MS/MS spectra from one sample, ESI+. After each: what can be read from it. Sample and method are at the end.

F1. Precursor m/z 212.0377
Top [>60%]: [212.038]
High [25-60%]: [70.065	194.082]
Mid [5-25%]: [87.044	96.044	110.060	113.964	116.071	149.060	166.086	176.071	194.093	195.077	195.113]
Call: Fragments with one fitting formula: 110.060 C6H8NO+, 96.044 C5H6NO+, 87.044 C4H7O2+, 70.065 C4H8N+. tR 0.4 min.

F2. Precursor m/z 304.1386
Top [>60%]: [86.097 [C5H12N+]	127.050]
High [25-60%]: [72.081 [C4H10N+]	84.044 [C4H6NO+]	111.044 [C6H7O2+]	132.102 [C6H14NO2+]	158.045 [C6H8NO4+]	160.133 [C8H18NO2+]	204.050 [C7H10NO6+]]
Mid [5-25%]: [70.065 [C4H8N+]	81.034 [C5H5O+]	84.081 [C5H10N+]	186.040 [C7H8NO5+]	277.155]
Call: Ion formula probably C13H22NO7+. tR 0.7 min.

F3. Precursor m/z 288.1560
Top [>60%]: [81.034 [C5H5O+]	101.060 [C5H9O2+]	288.156 [C12H22N3O5+ precursor]]
High [25-60%]: [70.065 [C4H8N+]	86.097 [C5H12N+]	131.082 [C5H11N2O2+]	146.093 [C5H12N3O2+]	159.076 [C6H11N2O3+]	270.145 [C12H20N3O4+ (loss of H2O)]]
Mid [5-25%]: [99.044 [C5H7O2+]	125.060 [C7H9O2+]	132.102 [C6H14NO2+]	144.102 [C7H14NO2+]	189.124 [C8H17N2O3+ (loss of C4H5NO2)]]
Call: Ion formula probably C12H22N3O5+. tR 0.8 min.

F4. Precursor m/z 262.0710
Top [>60%]: [234.076 [C12H12NO4+ (loss of CO)]	262.071 [C13H12NO5+ precursor]]
High [25-60%]: [86.097	188.071 [C11H10NO2+ (loss of C2H2O3)]]
Mid [5-25%]: [87.044 [C4H7O2+]	95.049 [C6H7O+]	109.065 [C7H9O+]	127.076	132.102	174.055 [C10H8NO2+ (loss of C3H4O3)]	209.118	220.118	235.080	245.092]
Call: Ion formula probably C13H12NO5+. tR 1.3 min.

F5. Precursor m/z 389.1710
Top [>60%]: [86.097 [C5H12N+]	132.102 [C6H14NO2+]	149.023 [C8H5O3+]	343.165 [C19H23N2O4+ (loss of CH2O2)]	355.186	389.171 [C20H25N2O6+ precursor]]
High [25-60%]: [84.045 [C4H6NO+]	147.081 [C10H11O+]	162.091 [C10H12NO+]	191.071 [C11H11O3+]	208.097 [C11H14NO3+]	230.139 [C11H20NO4+]	307.165 [C16H23N2O4+ (loss of C4H2O2)]]
Mid [5-25%]: [136.076 [C8H10NO+]]
Call: C20H25N2O6+; most likely C20H24N2O6 as [M+H]+. No structure assigned. tR 1.3 min.

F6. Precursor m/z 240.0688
Top [>60%]: [240.069 [C11H14NO3S+ precursor]]
Mid [5-25%]: [89.060	108.044 [C6H6NO+]	126.055 [C6H8NO2+]	140.071 [C7H10NO2+ (loss of C4H4OS)]	163.075 [C10H11O2+ (loss of CH3NOS)]	193.930]
Low [<5%]: [73.029 [C3H5O2+]	113.964 [C3NO2S+]	133.086	177.091 [C11H13O2+ (loss of HNOS)]	194.082 [C10H12NO3+ (loss of CH2S)]	222.076	225.046 [C10H11NO3S+•]]
Call: Ion formula probably C11H14NO3S+. The call may need more than this one scan. tR 1.5 min.

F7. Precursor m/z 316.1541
Top [>60%]: [87.044 [C4H7O2+]	142.087 [C7H12NO2+]	316.155 [C18H22NO4+ precursor]]
High [25-60%]: [86.096 [C5H12N+]]
Mid [5-25%]: [70.066 [C4H8N+]	84.081 [C5H10N+]	101.060 [C5H9O2+]	116.071 [C5H10NO2+]	139.039 [C7H7O3+]	149.060 [C9H9O2+]	175.096 [C8H15O4+]	210.135	216.102 [C13H14NO2+]	256.191]
Call: Ion formula probably C18H22NO4+. This scan alone may not settle the call. tR 1.6 min.

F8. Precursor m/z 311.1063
Top [>60%]: [311.106 [C14H19N2O4S+ precursor]]
High [25-60%]: [265.101 [C13H17N2O2S+ (loss of CH2O2)]]
Mid [5-25%]: [70.065 [C4H8N+]	81.034 [C5H5O+]	85.029 [C4H5O2+]	89.060	96.044 [C5H6NO+]	99.044 [C5H7O2+]	116.071 [C5H10NO2+]	127.039 [C6H7O3+]	143.107 [C8H15O2+]	184.097 [C9H14NO3+]	194.027 [C9H8NO2S+]	266.103]
Call: Ion formula probably C14H19N2O4S+. tR 1.8 min.

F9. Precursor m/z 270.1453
Top [>60%]: [270.145 [C12H20N3O4+ precursor]]
High [25-60%]: [142.087 [C7H12NO2+]]
Mid [5-25%]: [70.065 [C4H8N+]	72.081 [C4H10N+]	87.044 [C4H7O2+]	101.060 [C5H9O2+]	124.076 [C7H10NO+]	125.060 [C7H9O2+]	126.091 [C7H12NO+]	136.076 [C8H10NO+]	154.086 [C8H12NO2+]	224.139	248.900	252.159]
Call: Ion formula probably C12H20N3O4+. tR 1.9 min.

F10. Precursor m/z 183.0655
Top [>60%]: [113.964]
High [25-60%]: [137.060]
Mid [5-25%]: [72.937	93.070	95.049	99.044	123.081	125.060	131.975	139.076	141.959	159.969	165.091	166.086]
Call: C9H11O4+; most likely C9H10O4 as [M+H]+. No structure assigned. Much of the strong signal is not assigned to this ion. tR 2.0 min.

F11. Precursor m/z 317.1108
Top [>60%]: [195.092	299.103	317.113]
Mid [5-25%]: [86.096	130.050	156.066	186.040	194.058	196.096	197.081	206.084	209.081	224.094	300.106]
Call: Fragments with one fitting formula: 156.066 C7H10NO3+, 130.050 C5H8NO3+, 86.096 C5H12N+. tR 2.2 min.

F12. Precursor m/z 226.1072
Top [>60%]: [166.086 [C9H12NO2+ (loss of C2H4O2)]]
Mid [5-25%]: [71.049 [C4H7O+]	99.044 [C5H7O2+]	99.080 [C6H11O+]	107.086 [C8H11+]	121.101 [C9H13+]	123.081 [C8H11O+]	127.076 [C7H11O2+ (loss of C4H5NO2)]	149.096 [C10H13O+ (loss of CH3NO3)]	151.112 [C10H15O+ (loss of CHNO3)]	167.090	184.097 [C9H14NO3+ (loss of C2H2O)]	209.129	209.154]
Call: C11H16NO4+; most likely C11H15NO4 as [M+H]+. No structure assigned. tR 2.7 min.

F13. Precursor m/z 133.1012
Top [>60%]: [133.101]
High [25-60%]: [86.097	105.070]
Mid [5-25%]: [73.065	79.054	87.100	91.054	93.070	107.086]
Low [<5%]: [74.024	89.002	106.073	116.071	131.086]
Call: Neutral losses: C2H4 to 105.070, C3H6 to 91.054. Fragments with one fitting formula: 131.086 C10H11+, 107.086 C8H11+, 105.070 C8H9+, 93.070 C7H9+, 91.054 C7H7+, 79.054 C6H7+. tR 2.9 min.

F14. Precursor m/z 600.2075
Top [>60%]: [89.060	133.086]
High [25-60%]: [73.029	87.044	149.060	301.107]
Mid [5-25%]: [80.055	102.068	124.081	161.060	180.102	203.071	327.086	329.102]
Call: Formula candidates: C30H34NO12+ 0.71. Assuming C30H34NO12+: fragments: 329.102 C18H17O6+, 327.086 C18H15O6+, 301.107 C17H17O5+, 203.071 C12H11O3+, 180.102 C10H14NO2+, 161.060 C10H9O2+, 149.060 C9H9O2+, 133.086 C6H13O3+, 89.060 C4H9O2+, 87.044 C4H7O2+, 73.029 C3H5O2+. tR 3.6 min.

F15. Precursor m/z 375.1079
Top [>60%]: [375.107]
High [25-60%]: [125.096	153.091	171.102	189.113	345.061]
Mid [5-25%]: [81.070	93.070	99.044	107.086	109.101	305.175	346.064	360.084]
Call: Formula candidates: C19H19O8+ 0.72. Assuming C19H19O8+: main product ions: 345.061 C17H13O8+, 153.091 C9H13O2+, 125.096 C8H13O+, 109.101 C8H13+, 107.086 C8H11+, 99.044 C5H7O2+, 93.070 C7H9+, 81.070 C6H9+. tR 3.7 min.

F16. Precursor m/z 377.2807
Top [>60%]: [72.081 [C4H10N+]	359.269 [C22H35N2O2+ (loss of H2O)]	377.279 [C22H37N2O3+ precursor]]
High [25-60%]: [81.070 [C6H9+]	93.070 [C7H9+]	95.086 [C7H11+]	99.044 [C5H7O2+]	107.086 [C8H11+]	109.065 [C7H9O+]	109.101 [C8H13+]	121.101 [C9H13+]	125.096 [C8H13O+]	135.081 [C9H11O+]	342.243 [C22H32NO2+ (loss of H2O + NH3)]]
Call: Ion formula probably C22H37N2O3+. tR 3.8 min.

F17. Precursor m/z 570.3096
Top [>60%]: [430.332 [C27H44NO3+]]
High [25-60%]: [89.060	161.133 [C12H17+]	180.102 [C10H14NO2+]	273.221 [C19H29O+]	383.295 [C26H39O2+]	412.322 [C27H42NO2+]	431.335	490.353 [C29H48NO5+ (loss of SO3)]]
Mid [5-25%]: [95.049 [C6H7O+]	95.086 [C7H11+]	143.107 [C8H15O2+]	163.112 [C11H15O+]	255.211 [C19H27+]]
Call: Ion formula probably C29H48NO8S+. tR 3.9 min.

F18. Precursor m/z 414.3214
Top [>60%]: [118.086]
Mid [5-25%]: [243.196 [C14H27O3+]	414.321 [C23H44NO5+ precursor]]
Low [<5%]: [119.090]
Call: Ion formula probably C23H44NO5+. This scan alone may not settle the call. tR 4.2 min.

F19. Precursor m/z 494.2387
Top [>60%]: [137.060 [C8H9O2+]	179.071 [C10H11O3+]]
High [25-60%]: [153.055 [C8H9O3+]	163.075 [C10H11O2+]]
Mid [5-25%]: [138.064	149.096 [C10H13O+]	165.091 [C10H13O2+]	177.091 [C11H13O2+]	180.074	193.086 [C11H13O3+]	217.122 [C14H17O2+]	357.170 [C21H25O5+]]
Low [<5%]: [191.107 [C12H15O2+]	233.117 [C14H17O3+]]
Call: Tentatively COc1cc(CCC(CC(CCc2cc(O)c(O)c(OC)c2)OC(C)=O)OC(C)=O)ccc1O or a related isomer (C25H32O9, [M+NH4]+). Likely class: Diarylheptanoids. tR 4.2 min.
Possible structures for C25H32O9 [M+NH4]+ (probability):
39% COc1cc(CCC(CC(CCc2cc(O)c(O)c(OC)c2)OC(C)=O)OC(C)=O)ccc1O
61% other

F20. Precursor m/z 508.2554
Top [>60%]: [193.087 [C11H13O3+]]
High [25-60%]: [137.060 [C8H9O2+]	163.075 [C10H11O2+]	167.070 [C9H11O3+]]
Mid [5-25%]: [95.086 [C7H11+]	161.060 [C10H9O2+]	194.090	207.102 [C12H15O3+]	217.122 [C14H17O2+]	371.186 [C22H27O5+]]
Low [<5%]: [138.063	168.074	177.091 [C11H13O2+]	185.096 [C13H13O+]]
Call: [M+NH4]+ of C26H34O9; best candidate, uncertain: COc1cc(CCC(CC(CCc2cc(OC)c(O)c(OC)c2)OC(C)=O)OC(C)=O)ccc1O. Likely class: Diarylheptanoids. tR 4.5 min.
Possible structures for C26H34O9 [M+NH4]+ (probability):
54% COc1cc(CCC(CC(CCc2cc(OC)c(O)c(OC)c2)OC(C)=O)OC(C)=O)ccc1O
46% other

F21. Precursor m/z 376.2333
Top [>60%]: [153.091 [C9H13O2+]	161.096 [C11H13O+]]
High [25-60%]: [81.070 [C6H9+]	93.070 [C7H9+]	97.101 [C7H13+]	107.086 [C8H11+]	125.096 [C8H13O+]	135.081 [C9H11O+]	137.060 [C8H9O2+]	171.102 [C9H15O3+]	189.091 [C12H13O2+]	189.112 [C9H17O4+]	207.102	225.112]
Call: Ion formula probably C18H34NO7+. This scan alone may not settle the call. tR 4.5 min.

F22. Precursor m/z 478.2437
Top [>60%]: [137.060 [C8H9O2+]	163.075 [C10H11O2+]]
High [25-60%]: [217.122 [C14H17O2+]]
Mid [5-25%]: [131.049 [C9H7O+]	138.063	164.079	177.091 [C11H13O2+]	341.175 [C21H25O4+]]
Low [<5%]: [141.066	185.097 [C13H13O+]	191.107 [C12H15O2+]]
Call: [M+NH4]+ of C25H32O8; best candidate, uncertain: Diacetoxy-1,7-bis-(4-hydroxy-3-methoxy-phenyl)heptane, COc1cc(CCC(CC(CCc2ccc(O)c(OC)c2)OC(C)=O)OC(C)=O)ccc1O. tR 4.6 min.
Possible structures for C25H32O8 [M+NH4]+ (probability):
59% Diacetoxy-1,7-bis-(4-hydroxy-3-methoxy-phenyl)heptane, COc1cc(CCC(CC(CCc2ccc(O)c(OC)c2)OC(C)=O)OC(C)=O)ccc1O
41% other

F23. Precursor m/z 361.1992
Top [>60%]: [139.112 [C9H15O+]	189.113 [C9H17O4+]]
High [25-60%]: [97.101 [C7H13+]	125.096 [C8H13O+]	157.122 [C9H17O2+]	171.102 [C9H15O3+]]
Mid [5-25%]: [55.055 [C4H7+]	93.070 [C7H9+]	95.086 [C7H11+]	109.101 [C8H13+]	121.102 [C9H13+]	155.107 [C9H15O2+]	203.129 [C10H19O4+]	361.199 [C19H30NaO5+ precursor]]
Call: Ion formula probably C19H30NaO5+. This ion alone may not settle the call. tR 4.8 min.

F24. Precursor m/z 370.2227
Top [>60%]: [137.060 [C8H9O2+]]
High [25-60%]: [163.075 [C10H11O2+]	233.154 [C15H21O2+]]
Mid [5-25%]: [109.101 [C8H13+]	131.049 [C9H7O+]	138.064	164.079	177.091 [C11H13O2+]	234.157	293.175 [C17H25O4+ (loss of C2H7NO2)]]
Low [<5%]: [81.070 [C6H9+]	89.060 [C4H9O2+]	201.128 [C14H17O+]]
Call: [M+NH4]+ of C19H28O6; best candidate, uncertain: [4]-Gingerdiol 3,5-diacetate, CCCC(CC(CCc1ccc(O)c(OC)c1)OC(C)=O)OC(C)=O. tR 4.9 min.
Possible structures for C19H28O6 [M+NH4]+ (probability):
53% [4]-Gingerdiol 3,5-diacetate, CCCC(CC(CCc1ccc(O)c(OC)c1)OC(C)=O)OC(C)=O
13% CCCC(CC(CCc1ccc(OC)c(O)c1)OC(C)=O)OC(C)=O
34% other

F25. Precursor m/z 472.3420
Top [>60%]: [299.258 [C18H35O3+]]
High [25-60%]: [255.211 [C19H27+]	300.262	412.321 [C27H42NO2+ (loss of C2H4O2)]	472.343 [C29H46NO4+ precursor]]
Mid [5-25%]: [57.070 [C4H9+]	71.086 [C5H11+]	95.086 [C7H11+]	109.101 [C8H13+]	155.011	161.133 [C12H17+]	365.284 [C26H37O+]	394.310 [C27H40NO+ (loss of C2H6O3)]	413.324]
Call: Ion formula probably C29H46NO4+. tR 5.2 min.

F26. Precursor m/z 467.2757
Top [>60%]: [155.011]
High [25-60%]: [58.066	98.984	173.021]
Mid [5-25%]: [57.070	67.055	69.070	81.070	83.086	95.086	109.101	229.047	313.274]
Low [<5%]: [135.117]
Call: Fragments with one fitting formula: 109.101 C8H13+, 95.086 C7H11+, 83.086 C6H11+, 81.070 C6H9+, 69.070 C5H9+, 67.055 C5H7+, 58.066 C3H8N+, 57.070 C4H9+. tR 5.2 min.

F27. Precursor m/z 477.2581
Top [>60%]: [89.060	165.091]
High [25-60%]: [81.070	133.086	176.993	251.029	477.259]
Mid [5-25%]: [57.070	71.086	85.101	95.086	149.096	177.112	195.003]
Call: Fragments with one fitting formula: 149.096 C10H13O+, 133.086 C6H13O3+, 95.086 C7H11+, 89.060 C4H9O2+, 85.101 C6H13+, 81.070 C6H9+, 71.086 C5H11+, 57.070 C4H9+. tR 5.3 min.

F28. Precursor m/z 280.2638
Top [>60%]: [280.264 [C18H34NO+ precursor]]
High [25-60%]: [81.070 [C6H9+]]
Mid [5-25%]: [55.055 [C4H7+]	57.070 [C4H9+]	67.055 [C5H7+]	69.070 [C5H9+]	83.086 [C6H11+]	91.889	93.070 [C7H9+]	95.086 [C7H11+]	107.086 [C8H11+]	109.101 [C8H13+]	121.101 [C9H13+]	123.117 [C9H15+]]
Call: Ion formula probably C18H34NO+. tR 5.3 min.

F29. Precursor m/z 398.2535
Top [>60%]: [137.060 [C8H9O2+]]
High [25-60%]: [163.075 [C10H11O2+]	261.185 [C17H25O2+]]
Mid [5-25%]: [131.049 [C9H7O+]	138.063	164.079	177.091 [C11H13O2+]	262.188	321.206 [C19H29O4+ (loss of C2H7NO2)]]
Call: Tentatively Diacetoxy-6-gingerdiol, CCCCCC(CC(CCc1ccc(O)c(OC)c1)OC(C)=O)OC(C)=O or a related isomer (C21H32O6, [M+NH4]+). tR 5.5 min.
Possible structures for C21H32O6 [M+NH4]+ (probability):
65% Diacetoxy-6-gingerdiol, CCCCCC(CC(CCc1ccc(O)c(OC)c1)OC(C)=O)OC(C)=O
35% other

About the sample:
Source: Homo sapiens
MS platform: Q Exactive
Study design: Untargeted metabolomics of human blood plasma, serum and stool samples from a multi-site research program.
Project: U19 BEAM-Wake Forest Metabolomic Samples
